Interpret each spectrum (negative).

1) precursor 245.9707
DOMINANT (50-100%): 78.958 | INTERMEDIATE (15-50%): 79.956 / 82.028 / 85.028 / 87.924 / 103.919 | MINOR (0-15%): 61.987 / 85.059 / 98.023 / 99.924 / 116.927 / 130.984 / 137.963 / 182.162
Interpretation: Likely inorganic or metal-containing ion. (p = 0.80). It comes off at 92 s. CE 60.

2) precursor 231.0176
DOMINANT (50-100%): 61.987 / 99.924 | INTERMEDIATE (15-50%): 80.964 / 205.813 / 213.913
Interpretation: Likely inorganic or metal-containing ion. (p = 0.65) The spectrum may be mixed. It comes off at 96 s. CE 60.

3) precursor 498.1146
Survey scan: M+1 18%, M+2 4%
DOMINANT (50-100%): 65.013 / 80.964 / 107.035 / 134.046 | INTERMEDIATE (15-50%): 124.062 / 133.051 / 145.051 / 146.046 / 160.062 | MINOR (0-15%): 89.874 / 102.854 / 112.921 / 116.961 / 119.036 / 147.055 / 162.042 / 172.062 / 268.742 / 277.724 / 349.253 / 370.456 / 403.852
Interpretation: Low-mass fragments fit 172.062 C7H10NO4-, 160.062 C6H10NO4-, 146.046 C5H8NO4-, 119.036 C4H7O4-. It comes off at 96 s. CE 60.

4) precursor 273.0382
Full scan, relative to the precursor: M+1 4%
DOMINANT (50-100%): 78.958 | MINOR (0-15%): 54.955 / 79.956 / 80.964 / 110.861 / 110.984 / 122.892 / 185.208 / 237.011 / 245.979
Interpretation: Ion C7H14O9P-, likely [M-H]- of C7H15O9P; structure open. It comes off at 88 s. CE 60.

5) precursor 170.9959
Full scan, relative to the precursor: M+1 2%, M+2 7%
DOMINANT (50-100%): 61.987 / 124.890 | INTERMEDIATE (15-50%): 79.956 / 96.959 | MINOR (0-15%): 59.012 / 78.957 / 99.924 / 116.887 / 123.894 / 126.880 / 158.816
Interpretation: Likely inorganic or metal-containing ion. (p = 0.80). It comes off at 94 s. CE 60.

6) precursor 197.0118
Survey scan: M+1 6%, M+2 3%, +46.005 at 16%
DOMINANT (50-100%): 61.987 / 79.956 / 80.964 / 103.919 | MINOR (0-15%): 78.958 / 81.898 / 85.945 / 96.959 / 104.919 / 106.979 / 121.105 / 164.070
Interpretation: Likely inorganic or metal-containing ion. (p = 0.80). It comes off at 103 s. CE 60.

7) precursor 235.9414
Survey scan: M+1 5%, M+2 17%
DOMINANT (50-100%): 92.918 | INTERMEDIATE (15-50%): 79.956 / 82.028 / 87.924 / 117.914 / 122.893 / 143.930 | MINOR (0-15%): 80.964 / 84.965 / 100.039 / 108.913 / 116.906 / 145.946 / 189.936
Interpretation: Likely inorganic or metal-containing ion. (p = 0.80). It comes off at 90 s. CE 60.

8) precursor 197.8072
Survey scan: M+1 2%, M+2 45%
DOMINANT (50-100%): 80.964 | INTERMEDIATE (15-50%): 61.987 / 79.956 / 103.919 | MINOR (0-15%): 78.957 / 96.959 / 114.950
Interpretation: Likely inorganic or metal-containing ion. (p = 0.80). It comes off at 98 s. CE 60.

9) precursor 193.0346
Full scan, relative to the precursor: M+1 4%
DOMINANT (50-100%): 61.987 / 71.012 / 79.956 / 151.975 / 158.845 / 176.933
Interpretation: Likely inorganic or metal-containing ion. (p = 0.65). It comes off at 92 s. CE 60.

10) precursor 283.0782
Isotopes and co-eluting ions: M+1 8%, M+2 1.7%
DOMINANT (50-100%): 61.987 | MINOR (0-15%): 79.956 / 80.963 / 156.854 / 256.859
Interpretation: Likely inorganic or metal-containing ion. (p = 0.80). It comes off at 94 s. CE 60.

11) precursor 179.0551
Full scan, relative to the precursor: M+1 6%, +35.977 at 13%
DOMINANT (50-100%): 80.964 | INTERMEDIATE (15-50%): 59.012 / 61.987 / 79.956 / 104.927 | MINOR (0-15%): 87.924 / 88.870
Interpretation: Likely inorganic or metal-containing ion. This scan alone may not settle the call. (p = 0.78). It comes off at 101 s. CE 60.

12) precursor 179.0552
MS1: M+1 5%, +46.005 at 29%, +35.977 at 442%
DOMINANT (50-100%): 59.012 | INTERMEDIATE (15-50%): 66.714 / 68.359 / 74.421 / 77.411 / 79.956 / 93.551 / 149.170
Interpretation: Likely inorganic or metal-containing ion. This scan alone may not settle the call. (p = 0.78). It comes off at 88 s. CE 60.

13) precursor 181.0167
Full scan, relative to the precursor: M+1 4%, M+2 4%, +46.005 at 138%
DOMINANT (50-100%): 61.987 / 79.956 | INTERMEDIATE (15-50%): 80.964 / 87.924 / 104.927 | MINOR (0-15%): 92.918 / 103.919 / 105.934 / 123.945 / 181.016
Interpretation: Likely inorganic or metal-containing ion. (p = 0.80). It comes off at 101 s. CE 60.

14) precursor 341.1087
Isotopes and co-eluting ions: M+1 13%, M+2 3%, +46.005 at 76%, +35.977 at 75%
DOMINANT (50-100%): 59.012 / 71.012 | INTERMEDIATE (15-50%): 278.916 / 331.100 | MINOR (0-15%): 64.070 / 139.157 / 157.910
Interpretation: Tentative composition C12H21O11-. Some main peaks are unassigned, so the spectrum may be mixed. It comes off at 101 s. CE 60.

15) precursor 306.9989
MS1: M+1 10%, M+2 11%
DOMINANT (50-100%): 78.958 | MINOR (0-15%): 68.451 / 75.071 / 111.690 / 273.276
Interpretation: Tentative composition C6H13O10P2-. Some main peaks are unassigned, so the spectrum may be mixed. It comes off at 90 s. CE 60.

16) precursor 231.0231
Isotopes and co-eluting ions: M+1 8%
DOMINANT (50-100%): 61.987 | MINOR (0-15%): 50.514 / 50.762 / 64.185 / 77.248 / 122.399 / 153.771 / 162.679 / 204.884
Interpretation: Likely inorganic or metal-containing ion. This scan alone may not settle the call. (p = 0.78). It comes off at 88 s. CE 60.

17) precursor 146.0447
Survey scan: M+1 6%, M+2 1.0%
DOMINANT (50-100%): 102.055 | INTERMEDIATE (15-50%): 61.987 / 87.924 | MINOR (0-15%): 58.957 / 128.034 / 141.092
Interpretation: Tentative composition C5H8NO4-. It comes off at 88 s. CE 60.

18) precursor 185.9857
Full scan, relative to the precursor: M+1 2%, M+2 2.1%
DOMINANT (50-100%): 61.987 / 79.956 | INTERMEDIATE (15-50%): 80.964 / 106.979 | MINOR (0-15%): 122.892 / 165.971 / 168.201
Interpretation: Likely inorganic or metal-containing ion. (p = 0.80). It comes off at 92 s. CE 60.

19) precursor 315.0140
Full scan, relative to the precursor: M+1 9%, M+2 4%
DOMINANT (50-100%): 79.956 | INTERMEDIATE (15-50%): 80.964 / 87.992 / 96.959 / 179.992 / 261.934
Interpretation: Likely inorganic or metal-containing ion. (p = 0.80). It comes off at 92 s. CE 60.

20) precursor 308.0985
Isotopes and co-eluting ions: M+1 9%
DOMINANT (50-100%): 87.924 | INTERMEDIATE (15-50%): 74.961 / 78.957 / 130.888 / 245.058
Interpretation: The ion is C11H18NO9-. This scan alone may not settle the call. Some main peaks are unassigned, so the spectrum may be mixed. It comes off at 96 s. CE 60.

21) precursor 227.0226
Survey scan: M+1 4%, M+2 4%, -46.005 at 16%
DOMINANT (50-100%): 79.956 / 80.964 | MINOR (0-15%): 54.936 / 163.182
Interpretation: Likely inorganic or metal-containing ion. (p = 0.65). It comes off at 94 s. CE 60.

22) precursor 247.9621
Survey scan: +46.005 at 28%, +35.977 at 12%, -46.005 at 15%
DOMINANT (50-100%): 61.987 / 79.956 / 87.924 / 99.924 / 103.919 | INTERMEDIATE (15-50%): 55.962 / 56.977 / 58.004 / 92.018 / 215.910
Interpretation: Likely inorganic or metal-containing ion. (p = 0.65). It comes off at 98 s. CE 60.

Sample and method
Species: Rattus norvegicus
Instrument: Thermo Q Exactive Orbitrap
Treatment: Rhododendron molle extract
Time: 2 weeks
Material: feces
Dose: 0.315 g/kg body weight
Health: CCl4-induced liver fibrosis
Sample metadata: sample source: RM
Project: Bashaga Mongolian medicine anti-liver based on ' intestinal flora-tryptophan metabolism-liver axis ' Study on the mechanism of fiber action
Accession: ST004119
